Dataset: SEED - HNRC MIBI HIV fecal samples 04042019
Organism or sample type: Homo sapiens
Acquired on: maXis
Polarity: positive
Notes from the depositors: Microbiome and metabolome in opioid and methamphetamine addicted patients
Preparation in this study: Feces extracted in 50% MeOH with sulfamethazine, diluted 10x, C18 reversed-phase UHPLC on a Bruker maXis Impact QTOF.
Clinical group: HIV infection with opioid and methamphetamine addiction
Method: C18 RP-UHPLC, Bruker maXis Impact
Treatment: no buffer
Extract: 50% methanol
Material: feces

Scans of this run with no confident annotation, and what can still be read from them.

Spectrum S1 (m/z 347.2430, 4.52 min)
strong (>30%): 133.1030 [C10H13+] 275.2009 [C18H27O2+] 293.2123 [C18H29O3+]
medium (5-30%): 81.0703 [C6H9+] 93.0709 [C7H9+] 95.0859 [C7H11+] 107.0851 [C8H11+] 109.1021 [C8H13+] 121.1025 [C9H13+] 123.1177 [C9H15+] 131.0861 [C10H11+] 135.1157 139.1131 [C9H15O+] 145.1024 [C11H13+] 147.1171 [C11H15+] 155.1082 [C9H15O2+] 159.1178 [C12H15+] 163.1122 [C11H15O+] 167.1077 [C10H15O2+] 173.1331 [C13H17+] 177.1262 180.1025 222.0440 240.0552 247.2075 [C17H27O+] 265.2159 [C17H29O2+] 276.2058 294.2148
-> C18H35O6+; most likely C18H34O6 as [M+H]+. No structure assigned.
Chance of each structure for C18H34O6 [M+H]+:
Phloionic acid, O=C(O)CCCCCCCC(O)C(O)CCCCCCCC(=O)O: 30%
something else: 70%

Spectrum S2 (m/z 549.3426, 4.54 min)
strong (>30%): 299.1761 300.1837
medium (5-30%): 301.1864 424.2596 [C25H34N3O3+] 425.2665 426.2712 549.3426 [C32H45N4O4+ (precursor)]
-> C32H45N4O4+; most likely C32H44N4O4 as [M+H]+. No structure assigned. Class: Tetrapyrroles and derivatives. A better scan would help confirm this.

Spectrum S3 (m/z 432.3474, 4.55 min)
strong (>30%): 414.3362 [C27H44NO2+] 415.3412 432.3464 [C27H46NO3+ (precursor)]
medium (5-30%): 112.0762 [C6H10NO+] 140.1073 [C8H14NO+] 144.0446 [C9H6NO+] 146.0283 161.1332 [C12H17+] 162.1299 [C11H16N+] 180.1017 [C10H14NO2+] 255.2135 [C19H27+] 273.2202 416.3459
weak (<5%): 124.1130 [C8H14N+] 159.1192 [C12H15+] 385.1912 396.3354
-> Tentatively CC1CNC2C(C)C3C(CC4C5CCC6CC(O)CCC6(C)C5CCC43C)OC2(O)C1 or a related isomer (C27H45NO3, [M+H]+).
Chance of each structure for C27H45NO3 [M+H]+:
CC1CNC2C(C)C3C(CC4C5CCC6CC(O)CCC6(C)C5CCC43C)OC2(O)C1: 35%
CC1CNC2(CC1O)OC1CC3C4CCC5CC(O)CCC5(C)C4CCC3(C)C1C2C: 6%
Peimine, CC1CCC2N(C1)CC1C3CC4C(CC(O)C5CC(O)CCC54C)C3CCC1C2(C)O: 3%
something else: 56%

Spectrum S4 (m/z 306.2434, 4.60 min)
strong (>30%): 306.2432 [C19H32NO2+ (precursor)]
medium (5-30%): 80.0504 [C5H6N+]
weak (<5%): 69.0693 [C5H9+] 83.0858 [C6H11+] 91.0546 [C7H7+] 121.0914 157.0998 180.1040 [C10H14NO2+] 213.0831 251.0955 269.1047 287.1161
-> Tentative composition C19H32NO2+.

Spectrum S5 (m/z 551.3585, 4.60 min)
strong (>30%): 301.1917 426.2748 [C25H36N3O3+] 551.3587 [C32H47N4O4+ (precursor)]
medium (5-30%): 180.1037 [C10H14NO2+] 300.1822 302.1939 427.2784 428.2790 549.3739
weak (<5%): 299.1759 513.2441 548.3571
-> Tentative composition C32H47N4O4+.

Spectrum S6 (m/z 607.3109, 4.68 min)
strong (>30%): 180.1028 [C10H14NO2+] 301.1553 464.2160 465.2237 [C30H29N2O3+] 589.3015 [C33H41N4O6+]
medium (5-30%): 133.0860 166.0873 [C9H12NO2+] 168.1022 [C9H14NO2+] 187.1074 [C8H15N2O3+] 273.1604 [C16H21N2O2+] 287.1405 [C16H19N2O3+] 291.1684 [C11H23N4O5+] 293.1875 [C16H25N2O3+] 299.1371 [C12H19N4O5+] 302.1568 303.1705 305.1506 345.1459 348.2081 [C22H26N3O+] 392.1971 [C23H26N3O3+] 406.2029 421.2361 422.2397 466.2302 467.2347 480.2127 [C26H30N3O6+] 572.3002 590.3005
-> C33H43N4O7+; most likely C33H42N4O7 as [M+H]+. No structure assigned.

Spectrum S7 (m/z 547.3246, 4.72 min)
strong (>30%): 255.1505 [C16H19N2O+] 422.2446 [C25H32N3O3+] 423.2466
medium (5-30%): 126.0924 [C7H12NO+] 256.1517 362.2267 [C23H28N3O+] 529.2851 545.3090 545.3502
weak (<5%): 108.0817 271.1420 279.1376 301.1544 [C17H21N2O3+] 349.2052 [C21H25N4O+] 530.3455 544.2081 545.2299
-> C32H43N4O4+; most likely C32H42N4O4 as [M+H]+. No structure assigned.

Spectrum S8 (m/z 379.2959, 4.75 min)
strong (>30%): 147.0801 [C10H11O+] 273.1845 344.2581 [C22H34NO2+] 361.2827
medium (5-30%): 81.0716 [C6H9+] 123.1172 [C9H15+] 129.0683 [C5H9N2O2+] 143.0853 [C11H11+] 151.0748 [C9H11O2+] 157.1040 161.0956 [C11H13O+] 163.0758 [C10H11O2+] 164.0766 165.0928 [C10H13O2+] 168.1020 [C9H14NO2+] 171.1156 [C8H15N2O2+] 175.0752 [C11H11O2+] 175.1137 [C12H15O+] 185.0979 [C13H13O+] 189.0925 [C12H13O2+] 203.1070 [C13H15O2+] 206.1198 [C12H16NO2+] 227.1818 245.1890 [C12H25N2O3+] 255.1767 290.2137 [C18H28NO2+] 345.2592 362.2886
-> Tentative composition C22H39N2O3+.

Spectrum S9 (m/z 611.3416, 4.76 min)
strong (>30%): 150.0925 [C9H12NO+] 168.1025 [C9H14NO2+] 180.1025 [C10H14NO2+] 275.1755 293.1861 301.1550
medium (5-30%): 108.0816 [C7H10N+] 126.0923 [C7H12NO+] 169.1058 181.1057 276.1778 287.1392 294.1892 302.1577 305.1505 306.1521
weak (<5%): 151.0949 233.1644 245.1276 288.1438 611.3400
-> Tentative composition C33H47N4O7+.

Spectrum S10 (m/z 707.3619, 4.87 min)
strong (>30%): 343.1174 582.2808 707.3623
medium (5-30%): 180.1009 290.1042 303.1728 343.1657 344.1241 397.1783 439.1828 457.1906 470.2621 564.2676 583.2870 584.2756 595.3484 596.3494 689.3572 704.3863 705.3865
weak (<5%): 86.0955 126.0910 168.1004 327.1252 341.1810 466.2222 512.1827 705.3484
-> Neutral losses: H2O to 689.3572. Small ions: 86.0955 C5H12N+.

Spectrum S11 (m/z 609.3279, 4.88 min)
strong (>30%): 89.0603 133.0863 180.1024 [C10H14NO2+] 301.1549 302.1572 305.1476 [C11H21N4O6+]
medium (5-30%): 73.0296 [C3H5O2+] 80.0549 102.0688 124.0809 131.0693 144.0766 [C5H10N3O2+] 155.0995 166.0901 177.1115 181.1044 188.1010 221.1384 245.1320 287.1393 306.1555 [C13H24NO7+] 331.1679 343.1643 468.2520 484.2491 486.2578 570.1794 607.3453
-> C33H45N4O7+; most likely C33H44N4O7 as [M+H]+. No structure assigned. A better scan would help confirm this.

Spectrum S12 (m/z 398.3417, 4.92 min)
strong (>30%): 398.3414 [C27H44NO+ (precursor)]
weak (<5%): 98.0974 [C6H12N+] 105.0709 [C8H9+] 131.0868 [C10H11+] 161.0986 [C11H13O+] 290.1574
-> Tentatively Solanidine, CC1CCC2C(C)C3C(CC4C5CC=C6CC(O)CCC6(C)C5CCC43C)N2C1 (C27H43NO, [M+H]+). Class: Steroids and steroid derivatives.
Chance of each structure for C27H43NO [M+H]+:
Solanidine, CC1CCC2C(C)C3C(CC4C5CC=C6CC(O)CCC6(C)C5CCC43C)N2C1: 63%
CC1CCC2C(C)C3C(CC4C5CCC6=CC(O)CCC6(C)C5CCC43C)N2C1: 21%
something else: 16%

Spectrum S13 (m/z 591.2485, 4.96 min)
strong (>30%): 89.0601 133.0865 440.2214 441.2252 456.2184
medium (5-30%): 102.0680 124.0816 144.0779 146.0940 166.0904 168.1065 177.1129 188.1049 221.1369 250.1037 [C17H13FN+] 266.0987 276.1181 [C19H15FN+] 292.1493 380.1654 422.2121 453.1286 457.2194 466.2030 471.1397 482.1995 489.1495 [C27H22FN2O6+] 509.1516 527.1630
-> Tentative composition C33H36FN2O7+.
Chance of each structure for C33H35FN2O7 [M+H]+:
CC(C)c1c(C(=O)Nc2ccc(O)cc2O)c(-c2ccccc2)c(-c2ccc(F)cc2)n1CCC(O)CC(O)CC(=O)O: 15%
something else: 85%

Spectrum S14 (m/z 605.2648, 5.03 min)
strong (>30%): 440.2238 466.1993
medium (5-30%): 166.0880 168.1025 187.1105 [C8H15N2O3+] 250.1045 [C17H13FN+] 251.1082 276.1205 [C19H15FN+] 289.1535 292.1530 [C20H19FN+] 293.1532 362.1604 380.1659 422.2121 441.2250 442.2297 467.2029 605.2690 [C34H38FN2O7+ (precursor)]
weak (<5%): 133.0865 138.0580 180.1015 257.1613 271.1463 280.1537 301.1566 318.1314 423.2222 468.2052
-> Tentatively COc1cc(O)ccc1NC(=O)c1c(-c2ccccc2)c(-c2ccc(F)cc2)n(CCC(O)CC(O)CC(=O)O)c1C(C)C or a related isomer (C34H37FN2O7, [M+H]+). Class: Pyrroles. A better scan would help confirm this.
Chance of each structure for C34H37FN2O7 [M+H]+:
COc1cc(O)ccc1NC(=O)c1c(-c2ccccc2)c(-c2ccc(F)cc2)n(CCC(O)CC(O)CC(=O)O)c1C(C)C: 14%
COc1ccc(NC(=O)c2c(-c3ccccc3)c(-c3ccc(F)cc3)n(CCC(O)CC(O)CC(=O)O)c2C(C)C)c(O)c1 (in silico): 3%
something else: 83%

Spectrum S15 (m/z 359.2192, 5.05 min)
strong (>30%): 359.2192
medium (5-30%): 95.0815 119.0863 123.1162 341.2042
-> Ion formula C20H32NaO4+; adduct and structure open. A better scan would help confirm this.
